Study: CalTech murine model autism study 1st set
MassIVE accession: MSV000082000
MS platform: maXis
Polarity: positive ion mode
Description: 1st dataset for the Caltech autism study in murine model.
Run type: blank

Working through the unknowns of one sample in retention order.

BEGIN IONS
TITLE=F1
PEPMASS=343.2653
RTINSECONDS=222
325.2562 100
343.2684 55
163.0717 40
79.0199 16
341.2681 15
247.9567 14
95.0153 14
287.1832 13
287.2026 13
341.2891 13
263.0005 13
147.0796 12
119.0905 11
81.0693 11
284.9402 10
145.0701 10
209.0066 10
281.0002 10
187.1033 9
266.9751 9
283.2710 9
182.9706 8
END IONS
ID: Mass differences fit C4H8 to 287.2026. By mass alone: 81.0693 C6H9+.

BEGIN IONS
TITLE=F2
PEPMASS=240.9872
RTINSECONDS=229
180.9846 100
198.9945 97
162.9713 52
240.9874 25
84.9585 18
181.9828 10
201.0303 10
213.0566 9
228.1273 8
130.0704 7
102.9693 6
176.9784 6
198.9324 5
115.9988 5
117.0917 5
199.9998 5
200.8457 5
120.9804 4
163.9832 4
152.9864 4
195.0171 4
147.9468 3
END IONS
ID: Likely inorganic or metal-containing ion.

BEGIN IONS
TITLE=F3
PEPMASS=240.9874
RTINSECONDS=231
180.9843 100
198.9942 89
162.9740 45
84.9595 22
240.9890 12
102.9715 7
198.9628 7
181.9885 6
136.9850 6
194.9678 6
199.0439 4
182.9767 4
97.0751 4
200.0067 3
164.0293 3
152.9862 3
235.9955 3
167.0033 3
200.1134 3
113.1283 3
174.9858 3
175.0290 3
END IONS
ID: Likely inorganic or metal-containing ion.

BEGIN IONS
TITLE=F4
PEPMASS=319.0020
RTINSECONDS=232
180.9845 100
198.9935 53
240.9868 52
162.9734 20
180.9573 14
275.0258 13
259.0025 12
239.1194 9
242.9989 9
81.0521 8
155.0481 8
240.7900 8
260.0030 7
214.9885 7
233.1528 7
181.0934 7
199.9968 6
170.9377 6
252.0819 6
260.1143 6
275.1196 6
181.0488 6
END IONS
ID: Probably not a sample metabolite as such: iron adduct ion, FeC6H17NO8S+.

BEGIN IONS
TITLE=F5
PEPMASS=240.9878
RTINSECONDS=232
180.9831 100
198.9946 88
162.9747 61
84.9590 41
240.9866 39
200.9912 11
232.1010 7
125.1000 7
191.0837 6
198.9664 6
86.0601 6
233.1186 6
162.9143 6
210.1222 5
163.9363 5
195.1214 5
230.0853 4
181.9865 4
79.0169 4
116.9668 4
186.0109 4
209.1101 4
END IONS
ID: Likely inorganic or metal-containing ion.

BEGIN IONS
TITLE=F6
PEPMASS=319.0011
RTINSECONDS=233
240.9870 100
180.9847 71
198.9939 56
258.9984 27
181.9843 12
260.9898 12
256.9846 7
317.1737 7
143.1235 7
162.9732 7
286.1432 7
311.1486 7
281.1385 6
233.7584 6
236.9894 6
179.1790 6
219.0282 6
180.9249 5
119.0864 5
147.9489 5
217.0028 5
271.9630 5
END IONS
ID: Probably not a sample metabolite as such: iron adduct ion, FeC6H17NO8S+.

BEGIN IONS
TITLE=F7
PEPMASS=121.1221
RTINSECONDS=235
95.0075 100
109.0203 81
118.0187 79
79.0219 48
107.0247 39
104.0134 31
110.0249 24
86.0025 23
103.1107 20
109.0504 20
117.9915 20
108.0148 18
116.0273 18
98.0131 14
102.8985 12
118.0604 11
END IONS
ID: Mass differences fit H2O to 103.1107. By mass alone: 103.1107 C6H15O+.

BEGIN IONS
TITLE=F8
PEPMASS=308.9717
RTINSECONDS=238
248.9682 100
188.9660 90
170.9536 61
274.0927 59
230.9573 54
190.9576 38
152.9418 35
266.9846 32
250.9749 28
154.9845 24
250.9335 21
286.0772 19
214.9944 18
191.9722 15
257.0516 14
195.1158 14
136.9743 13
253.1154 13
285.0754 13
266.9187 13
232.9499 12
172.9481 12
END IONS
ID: No confident match or formula.
